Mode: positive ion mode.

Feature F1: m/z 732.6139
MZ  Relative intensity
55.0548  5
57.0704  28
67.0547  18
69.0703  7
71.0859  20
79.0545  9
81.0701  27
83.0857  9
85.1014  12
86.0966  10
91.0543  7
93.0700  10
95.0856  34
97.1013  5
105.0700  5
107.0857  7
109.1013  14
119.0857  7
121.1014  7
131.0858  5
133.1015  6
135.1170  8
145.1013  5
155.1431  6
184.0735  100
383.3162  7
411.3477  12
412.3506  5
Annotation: Fragments with one fitting formula: 95.0856 C7H11+, 81.0701 C6H9+, 57.0704 C4H9+. RT = 7.3 min

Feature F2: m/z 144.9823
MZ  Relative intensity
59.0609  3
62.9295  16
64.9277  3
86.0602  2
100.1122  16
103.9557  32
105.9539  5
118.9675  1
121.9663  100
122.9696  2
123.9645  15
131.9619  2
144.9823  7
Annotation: Likely inorganic or metal-containing ion. RT = 7.3 min

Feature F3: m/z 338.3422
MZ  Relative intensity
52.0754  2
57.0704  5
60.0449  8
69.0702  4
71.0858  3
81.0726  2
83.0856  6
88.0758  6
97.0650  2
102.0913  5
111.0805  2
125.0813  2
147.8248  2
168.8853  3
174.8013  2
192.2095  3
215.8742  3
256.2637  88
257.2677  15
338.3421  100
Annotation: Likely N-cyclohexylhexadecanamide, CCCCCCCCCCCCCCCC(=O)NC1CCCCC1 or a close isomer (C22H43NO, [M+H]+). RT = 7.3 min.
Ranked candidates for C22H43NO [M+H]+: N-cyclohexylhexadecanamide, CCCCCCCCCCCCCCCC(=O)NC1CCCCC1, p=0.73; none of these, p=0.27

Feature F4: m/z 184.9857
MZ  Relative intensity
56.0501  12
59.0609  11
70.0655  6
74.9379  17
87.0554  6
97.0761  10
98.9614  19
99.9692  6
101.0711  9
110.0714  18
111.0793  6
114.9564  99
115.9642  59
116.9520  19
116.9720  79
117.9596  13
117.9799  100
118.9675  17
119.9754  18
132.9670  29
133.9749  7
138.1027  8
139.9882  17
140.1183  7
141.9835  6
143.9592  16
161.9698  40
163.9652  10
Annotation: Likely inorganic or metal-containing ion. A better scan would help confirm this. RT = 7.3 min

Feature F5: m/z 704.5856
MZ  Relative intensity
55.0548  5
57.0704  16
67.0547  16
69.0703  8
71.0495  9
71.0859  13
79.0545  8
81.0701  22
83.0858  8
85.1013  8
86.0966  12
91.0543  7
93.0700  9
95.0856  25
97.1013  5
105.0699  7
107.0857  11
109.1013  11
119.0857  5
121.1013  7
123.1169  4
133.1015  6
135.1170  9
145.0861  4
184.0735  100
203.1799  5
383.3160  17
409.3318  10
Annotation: Fragments with one fitting formula: 95.0856 C7H11+, 81.0701 C6H9+, 67.0547 C5H7+. RT = 7.3 min

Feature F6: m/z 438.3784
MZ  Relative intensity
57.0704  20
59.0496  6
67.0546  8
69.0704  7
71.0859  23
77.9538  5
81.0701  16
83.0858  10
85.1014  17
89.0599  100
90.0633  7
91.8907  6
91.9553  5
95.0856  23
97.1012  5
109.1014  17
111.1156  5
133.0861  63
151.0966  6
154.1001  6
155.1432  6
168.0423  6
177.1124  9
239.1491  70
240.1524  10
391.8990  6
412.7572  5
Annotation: Likely formula C23H48O6 ([M+NH4]+, ion C23H52NO6+). Class: Organooxygen compounds. RT = 7.3 min.
Ranked candidates for C23H48O6 [M+NH4]+: 2-[2-[2-[2-(2-tridecoxyethoxy)ethoxy]ethoxy]ethoxy]ethanol, CCCCCCCCCCCCCOCCOCCOCCOCCOCCO, p=0.13; CCCCCCCCCCCC(C)OCCOCCOCCOCCOCCO (in silico), p=0.08; CCCCCCCC(CCCCC)OCCOCCOCCOCCOCCO, p=0.03; none of these, p=0.76

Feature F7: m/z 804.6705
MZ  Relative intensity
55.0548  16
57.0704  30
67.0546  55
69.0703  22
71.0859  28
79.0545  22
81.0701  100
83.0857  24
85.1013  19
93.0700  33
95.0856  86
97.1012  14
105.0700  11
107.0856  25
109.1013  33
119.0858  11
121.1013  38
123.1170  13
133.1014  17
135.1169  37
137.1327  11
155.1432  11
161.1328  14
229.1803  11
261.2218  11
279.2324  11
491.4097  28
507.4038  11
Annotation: Tentative composition C49H90NO7+. This ion alone may not settle the call. RT = 7.4 min

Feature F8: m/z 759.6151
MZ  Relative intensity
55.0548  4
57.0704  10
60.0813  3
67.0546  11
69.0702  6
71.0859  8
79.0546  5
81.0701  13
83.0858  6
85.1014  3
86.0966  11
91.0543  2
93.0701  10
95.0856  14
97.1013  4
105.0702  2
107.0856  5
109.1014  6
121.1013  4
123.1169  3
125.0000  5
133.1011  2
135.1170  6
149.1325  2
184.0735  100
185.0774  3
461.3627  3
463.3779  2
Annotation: Fragments with one fitting formula: 95.0856 C7H11+, 86.0966 C5H12N+, 81.0701 C6H9+. RT = 7.4 min

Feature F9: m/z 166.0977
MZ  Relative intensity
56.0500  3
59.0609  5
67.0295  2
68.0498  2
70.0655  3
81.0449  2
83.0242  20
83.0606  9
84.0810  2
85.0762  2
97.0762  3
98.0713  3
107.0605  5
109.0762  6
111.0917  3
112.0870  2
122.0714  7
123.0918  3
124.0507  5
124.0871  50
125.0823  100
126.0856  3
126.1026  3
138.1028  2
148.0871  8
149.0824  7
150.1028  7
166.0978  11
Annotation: Ion formula C8H12N3O+; adduct and structure open. A better scan would help confirm this. RT = 7.4 min

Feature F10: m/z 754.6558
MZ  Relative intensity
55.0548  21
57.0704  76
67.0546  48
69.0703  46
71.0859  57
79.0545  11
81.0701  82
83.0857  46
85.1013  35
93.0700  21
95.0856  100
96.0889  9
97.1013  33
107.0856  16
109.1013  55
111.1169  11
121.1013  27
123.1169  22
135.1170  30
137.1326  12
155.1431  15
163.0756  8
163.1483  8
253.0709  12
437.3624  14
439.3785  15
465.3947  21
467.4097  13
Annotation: Tentative composition C45H88NO7+. RT = 7.4 min

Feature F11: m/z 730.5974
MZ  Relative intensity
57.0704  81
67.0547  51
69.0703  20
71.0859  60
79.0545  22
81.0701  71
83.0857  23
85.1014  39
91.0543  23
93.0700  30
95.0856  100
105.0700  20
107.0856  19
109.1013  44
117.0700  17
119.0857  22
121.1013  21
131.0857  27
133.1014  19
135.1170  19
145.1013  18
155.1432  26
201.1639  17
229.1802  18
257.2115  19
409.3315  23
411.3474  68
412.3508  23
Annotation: Tentative composition C43H81NNaO6+. This ion alone may not settle the call. RT = 7.4 min

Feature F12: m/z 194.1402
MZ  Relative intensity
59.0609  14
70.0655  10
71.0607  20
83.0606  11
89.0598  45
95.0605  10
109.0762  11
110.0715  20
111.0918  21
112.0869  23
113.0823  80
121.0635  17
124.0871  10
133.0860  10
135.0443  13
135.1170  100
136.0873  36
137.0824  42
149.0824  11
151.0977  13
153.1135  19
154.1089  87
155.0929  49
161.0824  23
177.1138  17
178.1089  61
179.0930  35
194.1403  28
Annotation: Tentative composition C9H16N5+. RT = 7.5 min

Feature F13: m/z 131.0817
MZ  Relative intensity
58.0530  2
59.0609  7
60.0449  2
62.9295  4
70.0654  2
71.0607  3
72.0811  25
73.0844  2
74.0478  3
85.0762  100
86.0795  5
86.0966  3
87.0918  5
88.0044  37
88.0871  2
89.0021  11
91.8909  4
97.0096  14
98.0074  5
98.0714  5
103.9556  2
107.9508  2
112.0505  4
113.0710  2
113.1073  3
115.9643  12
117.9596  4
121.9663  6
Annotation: Likely formula C5H10N2O2 ([M+H]+, ion C5H11N2O2+). RT = 7.5 min

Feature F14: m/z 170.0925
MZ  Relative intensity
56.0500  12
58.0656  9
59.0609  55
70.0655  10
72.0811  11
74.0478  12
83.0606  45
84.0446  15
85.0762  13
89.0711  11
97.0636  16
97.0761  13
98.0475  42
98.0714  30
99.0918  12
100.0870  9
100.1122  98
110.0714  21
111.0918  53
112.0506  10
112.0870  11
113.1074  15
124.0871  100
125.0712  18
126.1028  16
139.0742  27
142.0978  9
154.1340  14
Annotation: Likely formula C7H11N3O2 ([M+H]+, ion C7H12N3O2+). RT = 7.5 min

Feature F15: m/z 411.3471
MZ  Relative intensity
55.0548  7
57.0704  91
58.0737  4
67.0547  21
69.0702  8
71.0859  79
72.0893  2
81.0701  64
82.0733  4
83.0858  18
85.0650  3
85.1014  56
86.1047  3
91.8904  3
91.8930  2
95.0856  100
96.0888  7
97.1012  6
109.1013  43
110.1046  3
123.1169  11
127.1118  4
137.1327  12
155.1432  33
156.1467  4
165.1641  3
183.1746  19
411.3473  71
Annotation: Tentative composition C25H47O4+. RT = 7.5 min

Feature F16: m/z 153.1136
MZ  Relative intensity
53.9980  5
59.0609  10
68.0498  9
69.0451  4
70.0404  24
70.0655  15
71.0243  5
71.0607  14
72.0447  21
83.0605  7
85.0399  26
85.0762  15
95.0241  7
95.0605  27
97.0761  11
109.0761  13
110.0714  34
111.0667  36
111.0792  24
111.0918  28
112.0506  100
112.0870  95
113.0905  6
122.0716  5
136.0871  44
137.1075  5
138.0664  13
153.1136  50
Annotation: Ion formula C7H13N4+; adduct and structure open. RT = 7.6 min

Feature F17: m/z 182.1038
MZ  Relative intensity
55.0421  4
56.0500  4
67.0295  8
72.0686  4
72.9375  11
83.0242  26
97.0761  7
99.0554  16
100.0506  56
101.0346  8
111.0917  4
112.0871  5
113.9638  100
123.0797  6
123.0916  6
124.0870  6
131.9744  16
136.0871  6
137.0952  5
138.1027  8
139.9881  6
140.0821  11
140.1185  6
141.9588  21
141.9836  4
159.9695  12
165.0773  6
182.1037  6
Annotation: Tentative composition C7H12N5O+. Much of the strong signal is not assigned to this ion. RT = 7.6 min

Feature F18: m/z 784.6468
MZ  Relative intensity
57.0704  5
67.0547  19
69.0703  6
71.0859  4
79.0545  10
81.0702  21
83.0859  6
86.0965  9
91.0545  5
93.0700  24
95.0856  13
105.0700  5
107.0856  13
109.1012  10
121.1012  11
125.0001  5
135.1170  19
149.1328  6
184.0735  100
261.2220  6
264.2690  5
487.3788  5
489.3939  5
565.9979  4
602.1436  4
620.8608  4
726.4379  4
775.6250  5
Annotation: Fragments with one fitting formula: 93.0700 C7H9+, 81.0702 C6H9+, 67.0547 C5H7+. RT = 7.6 min

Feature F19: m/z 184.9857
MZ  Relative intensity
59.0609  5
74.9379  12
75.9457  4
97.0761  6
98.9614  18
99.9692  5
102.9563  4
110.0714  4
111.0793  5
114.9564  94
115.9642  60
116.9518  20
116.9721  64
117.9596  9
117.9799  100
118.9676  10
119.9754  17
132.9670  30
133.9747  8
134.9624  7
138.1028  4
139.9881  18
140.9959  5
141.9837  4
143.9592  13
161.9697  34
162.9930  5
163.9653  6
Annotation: Likely inorganic or metal-containing ion. A better scan would help confirm this. RT = 7.7 min

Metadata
Mass spectrometer: Q Exactive
Run type: blank
Method: C18 positive mode DDA Q Exactive
Study: Maternal Infant Mouse Antibiotics
MassIVE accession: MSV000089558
